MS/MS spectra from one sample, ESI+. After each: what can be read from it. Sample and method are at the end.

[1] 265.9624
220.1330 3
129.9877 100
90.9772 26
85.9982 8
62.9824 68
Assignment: Reads as inorganic or metal-containing ion. RT = 11.8 min

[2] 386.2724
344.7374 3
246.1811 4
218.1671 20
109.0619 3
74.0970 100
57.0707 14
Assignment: Low-mass fragments fit 74.0970 C4H12N+. Tentative formulas, best first: C21H40NO3S+ 0.33. RT = 11.8 min

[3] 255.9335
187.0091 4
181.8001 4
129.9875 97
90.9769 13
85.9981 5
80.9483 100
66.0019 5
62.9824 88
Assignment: Reads as inorganic or metal-containing ion. RT = 11.8 min

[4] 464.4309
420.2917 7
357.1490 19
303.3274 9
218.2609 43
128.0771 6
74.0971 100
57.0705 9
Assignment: Ion formula C26H58NO5+; adduct and structure open. This scan alone may not settle the call. RT = 11.8 min.
Peak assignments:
57.0705 C4H9+

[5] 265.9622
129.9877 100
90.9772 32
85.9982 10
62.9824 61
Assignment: Reads as inorganic or metal-containing ion. RT = 11.9 min

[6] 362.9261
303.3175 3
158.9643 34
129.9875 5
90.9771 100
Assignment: Reads as inorganic or metal-containing ion. RT = 11.9 min

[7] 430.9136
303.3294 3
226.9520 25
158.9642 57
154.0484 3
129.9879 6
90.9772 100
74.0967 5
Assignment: Probably not a sample metabolite as such: salt cluster ion, C6H6O12Na7+. RT = 11.9 min

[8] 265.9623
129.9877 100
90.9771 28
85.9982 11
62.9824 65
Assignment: Reads as inorganic or metal-containing ion. RT = 12.0 min

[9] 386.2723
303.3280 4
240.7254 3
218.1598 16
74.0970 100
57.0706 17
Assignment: Tentative formulas, best first: C21H40NO3S+ 0.51. If right, neutral C21H39NO3S, [M+H]+. Under C21H40NO3S+: assigned ions: 74.0970 C4H12N+, 57.0706 C4H9+. RT = 12.0 min

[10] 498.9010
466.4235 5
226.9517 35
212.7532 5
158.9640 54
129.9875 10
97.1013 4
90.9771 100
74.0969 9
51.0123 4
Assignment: Probably not a sample metabolite as such: salt cluster ion, C7H3O10F6Na6+. RT = 12.0 min

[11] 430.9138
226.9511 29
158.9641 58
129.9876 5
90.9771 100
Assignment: Probably not a sample metabolite as such: salt cluster ion, C6H6O12Na7+. RT = 12.0 min

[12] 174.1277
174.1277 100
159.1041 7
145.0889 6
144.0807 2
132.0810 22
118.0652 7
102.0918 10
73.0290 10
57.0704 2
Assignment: [M+H]+ of C12H15N, probably 2,2,4-Trimethyl-1,2-dihydroquinoline, CC1=CC(C)(C)Nc2ccccc21. RT = 12.0 min.
Possible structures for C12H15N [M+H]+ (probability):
2,2,4-Trimethyl-1,2-dihydroquinoline, CC1=CC(C)(C)Nc2ccccc21, p=0.76
not listed, p=0.24
Peak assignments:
174.1277 precursor
159.1041 C11H13N+•
145.0889 C10H11N+•
144.0807 C10H10N+ (C2H6 lost)
132.0810 C9H10N+ (C3H6 lost)
118.0652 C8H8N+ (C4H8 lost)
57.0704 C4H9+

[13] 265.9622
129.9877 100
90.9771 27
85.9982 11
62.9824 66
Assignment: Reads as inorganic or metal-containing ion. RT = 12.1 min

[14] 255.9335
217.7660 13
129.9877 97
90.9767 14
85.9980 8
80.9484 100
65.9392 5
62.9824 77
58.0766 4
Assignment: Reads as inorganic or metal-containing ion. RT = 12.1 min

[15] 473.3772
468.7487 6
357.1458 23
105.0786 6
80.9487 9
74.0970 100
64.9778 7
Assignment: Low-mass fragments fit 74.0970 C4H12N+. Tentative formulas, best first: C26H53N2O3S+ 0.08. RT = 12.1 min

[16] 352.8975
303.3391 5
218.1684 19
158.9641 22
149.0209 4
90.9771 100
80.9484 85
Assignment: Reads as inorganic or metal-containing ion. RT = 12.1 min

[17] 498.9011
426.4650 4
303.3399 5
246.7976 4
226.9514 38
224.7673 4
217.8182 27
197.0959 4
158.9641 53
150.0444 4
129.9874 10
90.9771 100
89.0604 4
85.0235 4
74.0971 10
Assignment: Probably not a sample metabolite as such: salt cluster ion, C7H3O10F6Na6+. RT = 12.1 min

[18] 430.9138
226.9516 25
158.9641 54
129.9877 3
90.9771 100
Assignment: Probably not a sample metabolite as such: salt cluster ion, C6H6O12Na7+. RT = 12.1 min

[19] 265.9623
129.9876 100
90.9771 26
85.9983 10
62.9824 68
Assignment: Reads as inorganic or metal-containing ion. RT = 12.1 min

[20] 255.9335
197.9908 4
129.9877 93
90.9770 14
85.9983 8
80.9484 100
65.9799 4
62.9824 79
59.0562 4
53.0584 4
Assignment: Reads as inorganic or metal-containing ion. RT = 12.2 min

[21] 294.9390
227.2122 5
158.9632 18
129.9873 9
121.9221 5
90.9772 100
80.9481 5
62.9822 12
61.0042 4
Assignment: Reads as inorganic or metal-containing ion. RT = 12.2 min

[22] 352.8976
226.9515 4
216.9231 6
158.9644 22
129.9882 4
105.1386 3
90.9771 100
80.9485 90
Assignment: Reads as inorganic or metal-containing ion. RT = 12.2 min

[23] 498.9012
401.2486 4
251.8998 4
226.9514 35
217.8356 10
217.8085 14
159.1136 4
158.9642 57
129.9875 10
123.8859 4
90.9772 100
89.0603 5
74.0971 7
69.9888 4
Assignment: Probably not a sample metabolite as such: salt cluster ion, C7H3O10F6Na6+. RT = 12.2 min

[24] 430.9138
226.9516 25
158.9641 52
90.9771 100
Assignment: Probably not a sample metabolite as such: salt cluster ion, C6H6O12Na7+. RT = 12.2 min

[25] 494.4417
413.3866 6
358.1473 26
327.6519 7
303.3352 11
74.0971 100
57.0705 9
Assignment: Low-mass fragments fit 74.0971 C4H12N+, 57.0705 C4H9+. RT = 12.2 min

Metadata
Source given for the study: environmental samples
Acquired on: Q Exactive
Material: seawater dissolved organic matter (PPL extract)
Method: LC-MS/MS positive mode, Q Exactive
Setting: CTD cast seawater
Data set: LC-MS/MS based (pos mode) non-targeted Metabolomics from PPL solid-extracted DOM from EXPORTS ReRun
Keywords: dom, EXPORTS, Marine Metabolomics
